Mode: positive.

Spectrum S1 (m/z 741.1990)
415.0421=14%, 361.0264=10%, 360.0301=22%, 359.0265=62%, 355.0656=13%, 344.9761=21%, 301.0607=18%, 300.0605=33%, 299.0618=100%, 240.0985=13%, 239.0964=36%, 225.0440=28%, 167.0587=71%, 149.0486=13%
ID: Reads as siloxane background ion. (p = 0.95). Retention 13.8 min.

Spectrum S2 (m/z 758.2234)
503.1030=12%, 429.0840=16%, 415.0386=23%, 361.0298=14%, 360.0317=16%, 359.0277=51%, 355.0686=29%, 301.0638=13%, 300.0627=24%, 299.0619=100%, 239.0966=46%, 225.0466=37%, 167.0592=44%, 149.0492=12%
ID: Reads as siloxane background ion. (p = 0.95). Retention 12.4 min.

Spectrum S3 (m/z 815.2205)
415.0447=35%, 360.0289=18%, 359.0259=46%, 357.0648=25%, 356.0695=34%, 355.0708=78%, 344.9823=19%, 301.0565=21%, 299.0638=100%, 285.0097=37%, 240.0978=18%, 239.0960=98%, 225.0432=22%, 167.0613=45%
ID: Reads as siloxane background ion. A better scan would help confirm this. (p = 0.93). Retention 13.6 min.

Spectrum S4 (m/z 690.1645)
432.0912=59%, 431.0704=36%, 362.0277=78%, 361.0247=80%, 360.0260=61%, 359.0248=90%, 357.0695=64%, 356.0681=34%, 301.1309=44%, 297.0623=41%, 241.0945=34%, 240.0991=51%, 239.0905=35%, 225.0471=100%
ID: Ranked ion formulas (unconfirmed): C31H32NO17+ (96% of fragment height). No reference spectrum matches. Retention 13.9 min.

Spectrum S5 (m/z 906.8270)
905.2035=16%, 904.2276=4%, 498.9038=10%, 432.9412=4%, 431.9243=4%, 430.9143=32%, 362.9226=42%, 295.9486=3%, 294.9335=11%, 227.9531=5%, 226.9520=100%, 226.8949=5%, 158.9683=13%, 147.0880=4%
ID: Likely salt cluster ion: C13H13O26Na14+. (p = 0.90). Retention 11.4 min.

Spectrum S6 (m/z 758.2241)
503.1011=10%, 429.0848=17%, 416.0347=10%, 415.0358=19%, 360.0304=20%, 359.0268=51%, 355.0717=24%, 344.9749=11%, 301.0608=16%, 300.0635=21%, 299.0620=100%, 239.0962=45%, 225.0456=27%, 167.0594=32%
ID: Reads as siloxane background ion. (p = 0.95). Retention 13.3 min.

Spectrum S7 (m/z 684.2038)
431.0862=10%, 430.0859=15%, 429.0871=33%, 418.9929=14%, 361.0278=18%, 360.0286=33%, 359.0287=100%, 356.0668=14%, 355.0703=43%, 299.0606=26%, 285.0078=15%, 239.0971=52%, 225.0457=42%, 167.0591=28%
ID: Reads as siloxane background ion. (p = 0.95). Retention 12.6 min.

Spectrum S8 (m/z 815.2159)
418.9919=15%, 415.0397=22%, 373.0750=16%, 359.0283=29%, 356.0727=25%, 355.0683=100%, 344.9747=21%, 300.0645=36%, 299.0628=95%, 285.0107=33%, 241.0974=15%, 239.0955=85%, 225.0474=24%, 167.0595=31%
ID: Reads as siloxane background ion. (p = 0.95). Retention 13.6 min.

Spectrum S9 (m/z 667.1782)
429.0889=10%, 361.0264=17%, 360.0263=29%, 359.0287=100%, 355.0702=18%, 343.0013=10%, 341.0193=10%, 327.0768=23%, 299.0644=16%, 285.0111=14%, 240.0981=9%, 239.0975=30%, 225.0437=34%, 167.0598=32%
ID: Reads as siloxane background ion. (p = 0.95). Retention 13.1 min.

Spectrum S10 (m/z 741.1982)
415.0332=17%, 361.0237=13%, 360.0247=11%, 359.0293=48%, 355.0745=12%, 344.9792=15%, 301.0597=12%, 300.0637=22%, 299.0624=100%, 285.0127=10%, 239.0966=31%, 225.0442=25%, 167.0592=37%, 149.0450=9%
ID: Reads as siloxane background ion. (p = 0.95). Retention 12.6 min.

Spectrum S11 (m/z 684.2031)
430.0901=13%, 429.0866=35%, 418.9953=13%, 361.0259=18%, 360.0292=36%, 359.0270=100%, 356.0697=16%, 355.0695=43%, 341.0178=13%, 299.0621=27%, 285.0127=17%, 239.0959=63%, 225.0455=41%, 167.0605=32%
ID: Reads as siloxane background ion. (p = 0.95). Retention 12.7 min.

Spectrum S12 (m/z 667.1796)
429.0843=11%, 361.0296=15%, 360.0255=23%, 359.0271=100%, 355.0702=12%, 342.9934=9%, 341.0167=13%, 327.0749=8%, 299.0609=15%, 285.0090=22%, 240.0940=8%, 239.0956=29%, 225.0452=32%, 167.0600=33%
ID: Reads as siloxane background ion. (p = 0.95). Retention 12.6 min.

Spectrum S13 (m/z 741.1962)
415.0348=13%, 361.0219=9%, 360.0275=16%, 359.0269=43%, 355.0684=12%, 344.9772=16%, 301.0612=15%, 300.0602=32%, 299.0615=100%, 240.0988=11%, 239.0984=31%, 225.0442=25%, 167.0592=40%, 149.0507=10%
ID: Reads as siloxane background ion. (p = 0.95). Retention 13.3 min.

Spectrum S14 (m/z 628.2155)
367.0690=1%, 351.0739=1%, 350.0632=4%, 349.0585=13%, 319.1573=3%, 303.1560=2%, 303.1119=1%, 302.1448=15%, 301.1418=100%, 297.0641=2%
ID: Ranked ion formulas (unconfirmed): C35H34NO10+ (100% of fragment height). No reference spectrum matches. Retention 13.9 min.

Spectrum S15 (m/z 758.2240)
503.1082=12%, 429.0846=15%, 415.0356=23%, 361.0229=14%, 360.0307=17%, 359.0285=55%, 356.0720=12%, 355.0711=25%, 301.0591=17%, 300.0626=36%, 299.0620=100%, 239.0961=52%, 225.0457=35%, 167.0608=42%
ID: Reads as siloxane background ion. (p = 0.95). Retention 13.8 min.

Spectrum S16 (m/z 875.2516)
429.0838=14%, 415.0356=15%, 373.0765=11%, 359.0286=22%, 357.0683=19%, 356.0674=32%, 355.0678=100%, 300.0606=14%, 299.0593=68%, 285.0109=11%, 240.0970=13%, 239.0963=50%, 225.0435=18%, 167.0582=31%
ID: Reads as siloxane background ion. (p = 0.95). Retention 12.0 min.

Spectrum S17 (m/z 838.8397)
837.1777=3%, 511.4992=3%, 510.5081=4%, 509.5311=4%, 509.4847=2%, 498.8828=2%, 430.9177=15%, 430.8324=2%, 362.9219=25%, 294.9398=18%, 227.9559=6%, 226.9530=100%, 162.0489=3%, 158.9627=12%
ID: Likely salt cluster ion: C12H8O20F6Na11+. (p = 0.89). Retention 11.4 min.

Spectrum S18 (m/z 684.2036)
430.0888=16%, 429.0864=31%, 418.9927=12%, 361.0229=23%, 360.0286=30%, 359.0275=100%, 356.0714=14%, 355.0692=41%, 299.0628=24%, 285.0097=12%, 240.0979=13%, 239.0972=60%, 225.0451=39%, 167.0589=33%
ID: Reads as siloxane background ion. (p = 0.95). Retention 13.2 min.

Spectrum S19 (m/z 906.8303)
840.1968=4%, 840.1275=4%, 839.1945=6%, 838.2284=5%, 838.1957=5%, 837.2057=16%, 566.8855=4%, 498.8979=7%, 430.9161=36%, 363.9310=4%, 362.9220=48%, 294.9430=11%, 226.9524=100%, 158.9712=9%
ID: Likely salt cluster ion: C13H13O26Na14+. (p = 0.90). Retention 12.3 min.

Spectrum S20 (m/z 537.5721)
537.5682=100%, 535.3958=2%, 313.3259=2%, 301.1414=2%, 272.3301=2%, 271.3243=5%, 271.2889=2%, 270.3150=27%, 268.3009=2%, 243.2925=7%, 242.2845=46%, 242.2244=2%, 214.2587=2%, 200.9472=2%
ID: Ranked ion formulas (unconfirmed): C35H73N2O+ (43% of fragment height). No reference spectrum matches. Retention 12.0 min.

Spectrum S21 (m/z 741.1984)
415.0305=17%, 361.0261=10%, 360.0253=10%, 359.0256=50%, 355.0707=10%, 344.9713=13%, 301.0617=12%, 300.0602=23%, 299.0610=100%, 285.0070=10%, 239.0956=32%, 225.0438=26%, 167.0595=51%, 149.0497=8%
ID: Reads as siloxane background ion. (p = 0.95). Retention 12.7 min.

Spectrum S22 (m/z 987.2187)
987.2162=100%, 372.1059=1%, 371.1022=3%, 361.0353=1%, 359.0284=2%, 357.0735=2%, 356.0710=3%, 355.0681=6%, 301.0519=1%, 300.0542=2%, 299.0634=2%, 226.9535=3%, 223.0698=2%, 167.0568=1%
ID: Reads as siloxane background ion. A better scan would help confirm this. (p = 0.93). Retention 11.4 min.

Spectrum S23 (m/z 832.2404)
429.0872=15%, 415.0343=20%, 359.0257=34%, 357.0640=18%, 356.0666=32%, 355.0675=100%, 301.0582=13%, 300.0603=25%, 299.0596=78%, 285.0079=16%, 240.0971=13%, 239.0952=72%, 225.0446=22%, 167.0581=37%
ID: Reads as siloxane background ion. (p = 0.95). Retention 12.0 min.

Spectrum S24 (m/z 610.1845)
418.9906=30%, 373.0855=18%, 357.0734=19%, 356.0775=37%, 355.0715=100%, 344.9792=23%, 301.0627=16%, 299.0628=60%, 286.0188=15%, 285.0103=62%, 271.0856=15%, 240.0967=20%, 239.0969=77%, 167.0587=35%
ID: Reads as siloxane background ion. A better scan would help confirm this. (p = 0.93). Retention 12.8 min.

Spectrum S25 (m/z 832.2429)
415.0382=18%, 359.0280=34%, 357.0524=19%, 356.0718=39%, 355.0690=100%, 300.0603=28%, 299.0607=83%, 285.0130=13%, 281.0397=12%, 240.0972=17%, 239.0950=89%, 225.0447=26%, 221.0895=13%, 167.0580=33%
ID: Reads as siloxane background ion. (p = 0.95). Retention 13.2 min.

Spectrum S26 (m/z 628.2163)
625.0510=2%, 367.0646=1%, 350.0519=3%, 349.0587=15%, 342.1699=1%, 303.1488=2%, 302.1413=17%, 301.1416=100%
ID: Ranked ion formulas (unconfirmed): C35H34NO10+ (95% of fragment height). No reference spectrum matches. Retention 13.3 min.

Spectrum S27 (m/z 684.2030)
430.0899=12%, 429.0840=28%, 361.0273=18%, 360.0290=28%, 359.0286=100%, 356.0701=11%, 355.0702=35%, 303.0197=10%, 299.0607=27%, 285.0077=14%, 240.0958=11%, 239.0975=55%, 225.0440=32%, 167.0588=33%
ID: Reads as siloxane background ion. (p = 0.95). Retention 12.3 min.

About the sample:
Source given for the study: animalia
Instrument: maXis
Preparation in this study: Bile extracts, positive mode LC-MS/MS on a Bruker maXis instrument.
Method: positive mode LC-MS/MS, maXis
Material: bile
Data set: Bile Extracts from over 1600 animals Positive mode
Keywords: Bile Acids, Animals, Bile Salts
Accession: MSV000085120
